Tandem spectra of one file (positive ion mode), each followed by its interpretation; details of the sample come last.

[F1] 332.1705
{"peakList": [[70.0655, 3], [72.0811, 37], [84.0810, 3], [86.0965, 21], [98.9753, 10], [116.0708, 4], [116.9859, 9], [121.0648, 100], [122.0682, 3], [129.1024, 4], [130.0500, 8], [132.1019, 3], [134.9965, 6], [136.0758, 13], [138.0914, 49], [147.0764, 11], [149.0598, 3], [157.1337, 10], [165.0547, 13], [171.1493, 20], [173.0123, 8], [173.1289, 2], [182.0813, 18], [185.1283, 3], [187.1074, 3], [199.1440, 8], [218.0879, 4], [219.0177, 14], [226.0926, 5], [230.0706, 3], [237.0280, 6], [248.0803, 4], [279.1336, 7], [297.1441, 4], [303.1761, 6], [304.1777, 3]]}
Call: Small ions: 171.1493 C9H19N2O+, 157.1337 C8H17N2O+, 147.0764 C5H11N2O3+, 138.0914 C8H12NO+, 136.0758 C8H10NO+, 130.0500 C5H8NO3+, 121.0648 C8H9O+, 86.0965 C5H12N+, 72.0811 C4H10N+. Commonly read as 86.0965 (leucine or isoleucine immonium), though other structures fit. Formula: undetermined. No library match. Retention time: 25 s.

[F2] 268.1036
{"peakList": [[56.9652, 1], [57.0341, 2], [72.0811, 9, "C4H10N+ loss of C6H4N4O4"], [73.0289, 2], [74.0604, 2], [74.0967, 1], [84.9598, 2], [86.0966, 12], [98.9754, 4], [99.0443, 2], [116.9860, 2], [117.0548, 2], [118.0863, 20], [120.0809, 30, "C8H10N+ loss of C2H4N4O4"], [121.0843, 4], [122.0713, 5, "C6H8N3+ loss of C4H6N2O4"], [129.1027, 1], [132.1020, 9], [134.9967, 1], [136.0619, 100, "C5H6N5+ protonated adenine"], [137.0459, 53, "C5H5N4O+ loss of C5H9NO3"], [144.9810, 3], [146.0434, 1], [150.0551, 2], [152.0569, 86, "C5H6N5O+ loss of C5H8O3"], [153.0413, 3], [153.0609, 1], [156.0768, 3], [158.9966, 4], [162.9916, 3], [164.0230, 1], [165.9654, 2], [177.0072, 3], [190.9889, 3], [246.0281, 3], [268.1035, 12, "precursor"]]}
Call: Likely Adenosine, Nc1ncnc2c1ncn2C1OC(CO)C(O)C1O (C10H13N5O4, [M+H]+). Likely class: Purine nucleosides. Estimated probability 0.75. Retention time: 24 s.
Candidates for C10H13N5O4 [M+H]+, with the chance of each: Adenosine, Nc1ncnc2c1ncn2C1OC(CO)C(O)C1O 75%; none of these 25%

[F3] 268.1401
{"peakList": [[72.0810, 3], [86.0965, 18, "C5H12N+ loss of C6H6N4O3"], [118.0863, 8, "C5H12NO2+ loss of C6H6N4O"], [120.0808, 3], [132.1019, 16, "C6H14NO2+ loss of C5H4N4O"], [136.0618, 79, "C5H6N5+ loss of C6H12O3"], [137.0458, 100, "C5H5N4O+ loss of C6H13NO2"], [138.0502, 2], [152.0568, 15, "C5H6N5O+ loss of C6H12O2"], [153.0412, 1], [156.0769, 1]]}
Call: Likely formula C11H17N5O3 ([M+H]+, ion C11H18N5O3+). Estimated probability 0.88. Retention time: 23 s.

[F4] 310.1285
{"peakList": [[70.0655, 20, "C4H8N+"], [81.0337, 16, "C5H5O+"], [84.0809, 13, "C5H10N+"], [85.0285, 14, "C4H5O2+"], [86.0965, 27, "C5H12N+"], [87.0316, 14], [88.0394, 28, "C3H6NO2+"], [107.0492, 36, "C7H7O+"], [119.0492, 16, "C8H7O+ loss of C7H13NO5"], [120.0808, 24, "C8H10N+ loss of C7H10O6"], [122.0600, 11, "C7H8NO+ loss of C8H12O5"], [123.0441, 27, "C7H7O2+ loss of C8H13NO4"], [128.0706, 29, "C6H10NO2+ loss of C9H10O4"], [132.0808, 11, "C9H10N+ loss of C6H10O6"], [132.1020, 24, "C6H14NO2+ loss of C9H6O4"], [136.0758, 56, "C8H10NO+ loss of C7H10O5"], [145.0734, 31], [147.0440, 17, "C9H7O2+ loss of C6H13NO4"], [148.0758, 30, "C9H10NO+ loss of C6H10O5"], [165.0547, 36, "C9H9O3+ loss of C6H11NO3"], [166.0495, 11, "C8H8NO3+ loss of C7H12O3"], [168.0657, 20, "C8H10NO3+ loss of C7H10O3"], [170.0633, 13], [182.1176, 16, "C10H16NO2+ loss of C5H4O4"], [184.0603, 11, "C8H10NO4+ loss of C7H10O2"], [188.0740, 17], [213.1235, 20], [220.0817, 28, "C8H14NO6+ loss of C7H6"], [226.1078, 12, "C11H16NO4+ loss of C4H4O2"], [228.1234, 10, "C11H18NO4+ loss of C4H2O2"], [244.0968, 14, "C14H14NO3+ loss of CH6O3"], [264.1229, 100, "C14H18NO4+ loss of CH2O2"], [274.1288, 56], [292.1137, 75], [292.1399, 14], [310.1282, 44, "precursor"]]}
Call: Likely formula C15H19NO6 ([M+H]+, ion C15H20NO6+). Likely class: Carboxylic acids and derivatives. Estimated probability 0.84. Retention time: 26 s.

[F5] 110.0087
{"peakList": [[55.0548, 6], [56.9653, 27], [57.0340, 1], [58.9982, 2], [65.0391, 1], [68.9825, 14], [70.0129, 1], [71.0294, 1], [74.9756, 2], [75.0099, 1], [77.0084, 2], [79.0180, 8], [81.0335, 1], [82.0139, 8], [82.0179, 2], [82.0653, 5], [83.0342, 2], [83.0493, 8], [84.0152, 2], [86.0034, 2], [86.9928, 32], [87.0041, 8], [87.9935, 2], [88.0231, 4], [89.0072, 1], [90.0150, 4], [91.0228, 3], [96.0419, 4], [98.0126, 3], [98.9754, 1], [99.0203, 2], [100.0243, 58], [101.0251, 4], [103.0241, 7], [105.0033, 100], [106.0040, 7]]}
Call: Reads as magnesium adduct ion (MgC3H4NO2+). Estimated probability 0.82. Retention time: 25 s.

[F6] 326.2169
{"peakList": [[86.0965, 74, "C5H12N+"], [87.0998, 2], [89.0598, 71, "C4H9O2+"], [90.0630, 1], [107.0703, 7, "C4H11O3+"], [110.0714, 1], [132.1019, 71, "C6H14NO2+ loss of C8H18O5"], [133.0859, 36], [134.0892, 1], [151.0965, 6, "C6H15O4+ loss of C8H17NO3"], [177.1122, 8, "C8H17O4+ loss of C6H15NO3"], [195.1227, 100, "C8H19O5+ loss of C6H13NO2"], [196.1261, 4]]}
Call: Tentative composition C14H32NO7+. Another ion of the same compound would help confirm this. Estimated probability 0.63. Retention time: 24 s.

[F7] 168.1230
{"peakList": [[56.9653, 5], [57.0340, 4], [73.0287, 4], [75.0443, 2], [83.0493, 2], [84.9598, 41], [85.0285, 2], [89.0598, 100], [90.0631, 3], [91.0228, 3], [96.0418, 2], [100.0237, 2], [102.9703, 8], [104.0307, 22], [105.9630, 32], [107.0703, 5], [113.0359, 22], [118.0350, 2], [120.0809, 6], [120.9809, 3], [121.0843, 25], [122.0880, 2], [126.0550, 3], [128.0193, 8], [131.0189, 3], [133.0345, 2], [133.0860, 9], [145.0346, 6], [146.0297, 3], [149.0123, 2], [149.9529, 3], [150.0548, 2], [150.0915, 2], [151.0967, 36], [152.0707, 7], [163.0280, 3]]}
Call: [M+NH4]+ of C6H14O4; best candidate, uncertain: Triethylene glycol, OCCOCCOCCO. Some main peaks are unassigned, so the spectrum may be mixed. Retention time: 24 s.

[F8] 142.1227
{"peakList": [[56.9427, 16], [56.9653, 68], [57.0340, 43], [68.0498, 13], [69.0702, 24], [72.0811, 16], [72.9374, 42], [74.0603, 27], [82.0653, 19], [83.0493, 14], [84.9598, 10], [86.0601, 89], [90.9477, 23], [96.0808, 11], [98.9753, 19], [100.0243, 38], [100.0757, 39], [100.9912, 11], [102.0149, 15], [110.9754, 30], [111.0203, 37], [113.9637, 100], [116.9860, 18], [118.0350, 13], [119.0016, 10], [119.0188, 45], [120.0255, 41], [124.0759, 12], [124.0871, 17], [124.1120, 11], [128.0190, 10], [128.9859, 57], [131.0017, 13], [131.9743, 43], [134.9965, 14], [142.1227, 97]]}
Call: Likely formula C8H15NO ([M+H]+, ion C8H16NO+). Some main peaks are unassigned, so the spectrum may be mixed. Retention time: 26 s.

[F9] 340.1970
{"peakList": [[59.0496, 1], [70.0655, 1], [72.0810, 1], [77.0600, 1], [86.0965, 82, "C5H12N+"], [87.0441, 5, "C4H7O2+"], [87.0997, 2], [89.0597, 2], [103.0390, 6, "C4H7O3+"], [103.0754, 2], [107.0704, 1], [116.0702, 1], [118.0863, 1], [132.1020, 100, "C6H14NO2+"], [133.1054, 3], [136.0760, 2], [149.0125, 1], [156.0769, 2], [163.0966, 13, "C7H15O4+ loss of C7H15NO4"], [177.0072, 1], [189.1236, 2], [191.0228, 2], [191.0915, 6, "C8H15O5+ loss of C6H15NO3"], [207.0543, 2], [209.1021, 11, "C8H17O6+ loss of C6H13NO2"]]}
Call: Tentative composition C14H30NO8+. Estimated probability 0.66. Retention time: 24 s.

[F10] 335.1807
{"peakList": [[72.0802, 15, "C4H10N+"], [74.0594, 5, "C3H8NO+"], [83.0492, 4], [86.0956, 26, "C5H12N+"], [98.9754, 4], [101.0710, 6, "C4H9N2O+"], [132.1020, 5, "C6H14NO2+"], [136.0757, 8, "C8H10NO+ loss of C6H17NO6"], [138.0915, 4, "C8H12NO+ loss of C6H15NO6"], [143.1179, 4], [158.9966, 8], [164.1071, 34, "C10H14NO+ loss of C4H13NO6"], [166.1228, 7, "C10H16NO+ loss of C4H11NO6"], [173.1285, 8, "C8H17N2O2+ loss of C6H10O5"], [177.0070, 8], [178.1225, 4, "C11H16NO+ loss of C3H11NO6"], [182.1177, 6, "C10H16NO2+ loss of C4H11NO5"], [187.1441, 35, "C9H19N2O2+ loss of C5H8O5"], [188.1475, 7], [189.1236, 5, "C8H17N2O3+ loss of C6H10O4"], [191.0762, 4], [199.1076, 5, "C9H15N2O3+ loss of C5H12O4"], [200.1280, 12, "C10H18NO3+ loss of C4H9NO4"], [201.1227, 5, "C9H17N2O3+ loss of C5H10O4"], [215.1395, 7, "C10H19N2O3+ loss of C4H8O4"], [221.0334, 4], [222.0440, 16], [231.0175, 5], [235.1440, 5, "C13H19N2O2+ loss of CH8O5"], [240.0546, 7], [263.0432, 5], [264.0538, 6], [281.1493, 100, "C14H21N2O4+ loss of 3 H2O"], [282.1534, 8], [299.1595, 11, "C14H23N2O5+ loss of 2 H2O"], [317.1700, 6, "C14H25N2O6+ loss of H2O"]]}
Call: Tentative composition C14H27N2O7+. This scan alone may not settle the call. Estimated probability 0.73. Retention time: 26 s.

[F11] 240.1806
{"peakList": [[56.9653, 2], [70.0656, 2], [72.0810, 2], [84.0809, 2], [84.9598, 13], [86.0966, 19], [89.0598, 80, "C4H9O2+ loss of C6H17NO3"], [90.0551, 6], [90.0631, 2], [98.9756, 2], [103.0393, 2], [107.0704, 7, "C4H11O3+ loss of C6H15NO2"], [121.0650, 2], [133.0860, 41], [134.0895, 2], [136.0759, 9], [137.0795, 3], [150.0552, 6], [151.0966, 7, "C6H15O4+ loss of C4H11NO"], [157.0349, 3], [164.0234, 4], [165.0547, 2], [175.0453, 3], [177.1126, 8, "C8H17O4+ loss of C2H9NO"], [182.0811, 2], [190.0389, 2], [195.1229, 100, "C8H19O5+ loss of C2H7N"], [196.0309, 4], [196.1263, 5], [200.0770, 3], [208.0830, 2], [216.9512, 5], [218.0342, 3], [218.0875, 6], [234.9616, 6], [236.0441, 2]]}
Call: Likely formula C10H22O5 ([M+NH4]+, ion C10H26NO5+). Estimated probability 0.79. Retention time: 26 s.
Candidates for C10H22O5 [M+NH4]+, with the chance of each: 3,6,9,12-Tetraoxatetradecan-1-ol, CCOCCOCCOCCOCCO 32%; none of these 68%

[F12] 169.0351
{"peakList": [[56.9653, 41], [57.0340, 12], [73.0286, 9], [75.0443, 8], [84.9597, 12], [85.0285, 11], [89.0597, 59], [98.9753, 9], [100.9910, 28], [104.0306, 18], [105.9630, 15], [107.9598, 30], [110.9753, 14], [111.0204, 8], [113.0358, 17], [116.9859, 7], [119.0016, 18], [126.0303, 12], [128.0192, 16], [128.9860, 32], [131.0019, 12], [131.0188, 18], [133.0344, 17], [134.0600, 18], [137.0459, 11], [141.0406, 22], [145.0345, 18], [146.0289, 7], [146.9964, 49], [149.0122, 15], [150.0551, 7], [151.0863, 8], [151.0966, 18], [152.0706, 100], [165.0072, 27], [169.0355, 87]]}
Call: The ion is C5H5N4O3+. This scan alone may not settle the call. Some main peaks are unassigned, so the spectrum may be mixed. Retention time: 22 s.

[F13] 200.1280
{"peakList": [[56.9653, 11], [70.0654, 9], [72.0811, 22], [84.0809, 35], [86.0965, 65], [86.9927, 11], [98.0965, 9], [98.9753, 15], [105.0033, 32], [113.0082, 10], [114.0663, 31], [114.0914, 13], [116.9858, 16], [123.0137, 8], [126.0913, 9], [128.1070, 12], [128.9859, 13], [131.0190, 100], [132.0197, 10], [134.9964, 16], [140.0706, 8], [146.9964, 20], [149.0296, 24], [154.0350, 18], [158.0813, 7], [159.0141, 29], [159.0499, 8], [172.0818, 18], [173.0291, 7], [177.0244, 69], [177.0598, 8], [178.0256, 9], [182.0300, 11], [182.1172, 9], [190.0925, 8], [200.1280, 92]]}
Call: Likely formula C10H17NO3 ([M+H]+, ion C10H18NO3+). Some main peaks are unassigned, so the spectrum may be mixed. Retention time: 22 s.

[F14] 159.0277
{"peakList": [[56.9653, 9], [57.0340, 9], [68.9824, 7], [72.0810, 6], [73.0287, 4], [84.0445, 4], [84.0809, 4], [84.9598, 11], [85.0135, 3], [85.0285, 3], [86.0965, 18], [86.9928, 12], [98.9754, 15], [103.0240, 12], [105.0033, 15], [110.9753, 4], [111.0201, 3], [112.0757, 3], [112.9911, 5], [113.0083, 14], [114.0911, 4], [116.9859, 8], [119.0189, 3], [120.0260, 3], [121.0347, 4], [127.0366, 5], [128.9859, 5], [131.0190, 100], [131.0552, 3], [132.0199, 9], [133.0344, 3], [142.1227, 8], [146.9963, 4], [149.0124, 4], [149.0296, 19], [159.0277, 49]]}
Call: Tentative composition C5H4N4NaO+. Another ion of the same compound would help confirm this. Some main peaks are unassigned, so the spectrum may be mixed. Retention time: 21 s.

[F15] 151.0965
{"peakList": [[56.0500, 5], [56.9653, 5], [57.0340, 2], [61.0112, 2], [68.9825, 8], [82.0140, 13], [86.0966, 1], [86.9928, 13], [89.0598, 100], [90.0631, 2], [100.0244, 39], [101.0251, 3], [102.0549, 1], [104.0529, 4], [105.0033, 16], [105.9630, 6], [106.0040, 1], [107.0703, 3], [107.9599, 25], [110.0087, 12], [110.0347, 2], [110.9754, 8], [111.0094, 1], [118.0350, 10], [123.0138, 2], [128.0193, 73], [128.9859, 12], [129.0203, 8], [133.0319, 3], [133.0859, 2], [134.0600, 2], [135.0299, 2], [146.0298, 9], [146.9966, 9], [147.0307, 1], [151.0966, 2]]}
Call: Likely Triethylene glycol, OCCOCCOCCO (C6H14O4, [M+H]+). Some main peaks are unassigned, so the spectrum may be mixed. Retention time: 23 s.

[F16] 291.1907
{"peakList": [[56.0500, 6, "C3H6N+"], [72.0446, 3], [72.0810, 14, "C4H10N+"], [74.0603, 7, "C3H8NO+"], [83.0492, 2], [84.0445, 11, "C4H6NO+"], [84.0809, 4, "C5H10N+"], [86.0965, 11, "C5H12N+"], [95.0491, 5, "C6H7O+ loss of C7H20N2O4"], [98.9753, 2], [102.0550, 29, "C4H8NO2+ loss of C9H19NO3"], [110.0600, 5, "C6H8NO+ loss of C7H19NO4"], [114.0914, 2], [120.0655, 7, "C4H10NO3+ loss of C9H17NO2"], [126.0915, 2], [128.1070, 9, "C7H14NO+ loss of C6H13NO4"], [130.0499, 5, "C5H8NO3+ loss of C8H19NO2"], [143.1179, 17, "C7H15N2O+ loss of C6H12O4"], [144.0655, 3], [144.1216, 3], [145.1336, 6, "C7H17N2O+ loss of C6H10O4"], [147.0503, 2], [159.0277, 4], [162.0761, 19, "C6H12NO4+ loss of C7H15NO"], [168.0656, 5], [171.1129, 5, "C8H15N2O2+ loss of C5H12O3"], [178.1226, 14, "C11H16NO+ loss of C2H11NO4"], [185.0915, 2], [191.0763, 4], [231.0976, 3], [237.1598, 100, "C13H21N2O2+ loss of 3 H2O"], [238.1631, 8], [255.1702, 3], [273.1814, 3], [274.0913, 2], [291.1906, 3, "precursor"]]}
Call: Likely formula C13H26N2O5 ([M+H]+, ion C13H27N2O5+). This scan alone may not settle the call. Estimated probability 0.87. Retention time: 23 s.

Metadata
Source: Homo sapiens
Mass spectrometer: Q Exactive
Study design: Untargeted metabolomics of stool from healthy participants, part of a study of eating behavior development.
Clinical group: healthy
Method: C18 RP-UHPLC, Q Exactive, positive mode
Material: stool
Extract: ethanol-water (9:1)
Title: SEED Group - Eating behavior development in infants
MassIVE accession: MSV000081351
